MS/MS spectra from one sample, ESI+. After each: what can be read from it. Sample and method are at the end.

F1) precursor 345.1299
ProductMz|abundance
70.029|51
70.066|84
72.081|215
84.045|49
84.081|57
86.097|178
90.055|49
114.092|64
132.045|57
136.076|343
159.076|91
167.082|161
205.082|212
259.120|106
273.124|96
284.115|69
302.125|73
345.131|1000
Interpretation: Best ion formula, uncertain: C14H21N2O8+. Another ion of the same compound would help confirm this. Confidence 0.53. RT 1.1 min.
Peaks: 70.029 C3H4NO+; 70.066 C4H8N+; 72.081 C4H10N+; 84.045 C4H6NO+; 84.081 C5H10N+; 86.097 C5H12N+; 90.055 C3H8NO2+; 114.092 C6H12NO+; 132.045 C8H6NO+; 136.076 C8H10NO+; 159.076 C6H11N2O3+; 167.082 C8H11N2O2+; 205.082 C7H13N2O5+; 345.131 C14H21N2O8+ precursor

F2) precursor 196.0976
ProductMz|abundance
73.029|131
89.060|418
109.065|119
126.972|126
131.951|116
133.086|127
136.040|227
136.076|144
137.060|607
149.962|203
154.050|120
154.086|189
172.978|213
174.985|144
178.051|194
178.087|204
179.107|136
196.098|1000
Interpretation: C10H14NO3+; most likely C10H13NO3 as [M+H]+. No structure assigned. Confidence 0.81. RT 1.1 min.
Peaks: 73.029 C3H5O2+; 89.060 C4H9O2+; 109.065 C7H9O+ (loss of C3H5NO2); 136.040 C7H6NO2+ (loss of C3H8O); 136.076 C8H10NO+ (loss of C2H4O2); 137.060 C8H9O2+ (loss of C2H5NO); 154.050 C7H8NO3+ (loss of C3H6); 154.086 C8H12NO2+ (loss of C2H2O); 178.087 C10H12NO2+ (loss of H2O); 196.098 C10H14NO3+ precursor

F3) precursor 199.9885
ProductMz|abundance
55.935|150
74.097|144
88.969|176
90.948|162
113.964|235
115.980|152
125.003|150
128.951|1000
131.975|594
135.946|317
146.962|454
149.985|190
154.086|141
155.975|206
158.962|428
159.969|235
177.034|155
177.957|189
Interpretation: Likely inorganic or metal-containing ion. Confidence 0.80. RT 1.1 min.

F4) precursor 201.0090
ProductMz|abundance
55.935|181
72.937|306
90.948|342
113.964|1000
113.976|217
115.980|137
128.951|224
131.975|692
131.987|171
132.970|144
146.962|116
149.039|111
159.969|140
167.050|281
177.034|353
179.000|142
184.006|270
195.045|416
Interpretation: Probably not a sample metabolite as such: iron adduct ion, FeC7H10N2Na+. Confidence 0.96. RT 1.2 min.

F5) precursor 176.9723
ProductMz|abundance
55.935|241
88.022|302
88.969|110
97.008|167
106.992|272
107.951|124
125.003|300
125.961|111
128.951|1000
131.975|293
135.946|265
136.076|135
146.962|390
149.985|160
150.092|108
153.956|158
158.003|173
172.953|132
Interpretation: Likely inorganic or metal-containing ion. Confidence 0.80. RT 1.2 min.

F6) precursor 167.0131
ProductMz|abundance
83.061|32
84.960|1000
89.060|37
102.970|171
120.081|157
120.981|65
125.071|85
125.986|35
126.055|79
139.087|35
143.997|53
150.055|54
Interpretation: Probably not a sample metabolite as such: calcium adduct ion, CaC5H7N2O2+. Confidence 0.65. RT 1.2 min.

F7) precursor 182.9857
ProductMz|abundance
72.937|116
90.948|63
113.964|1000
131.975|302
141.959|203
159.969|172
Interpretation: Likely inorganic or metal-containing ion. Confidence 0.80. RT 1.2 min.

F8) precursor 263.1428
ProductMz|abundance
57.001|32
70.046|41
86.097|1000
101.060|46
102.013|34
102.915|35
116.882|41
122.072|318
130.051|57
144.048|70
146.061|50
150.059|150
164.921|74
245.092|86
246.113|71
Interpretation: [M+H]+ of C11H22N2O3S; a weak lead is Leu-met, CSCCC(NC(=O)C(N)CC(C)C)C(=O)O or something close to it. This scan alone may not settle the call. Confidence 0.63. RT 1.2 min.
Peaks: 86.097 C5H12N+; 101.060 C5H9O2+; 130.051 C5H8NO3+; 144.048 C6H10NOS+; 150.059 C5H12NO2S+

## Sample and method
Source: Homo sapiens
Acquired on: Q Exactive
Preparation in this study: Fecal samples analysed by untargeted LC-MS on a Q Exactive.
Clinical group: inflammatory bowel disease
Material: feces
Project: IBD Stool Samples Metabolomics
Tags: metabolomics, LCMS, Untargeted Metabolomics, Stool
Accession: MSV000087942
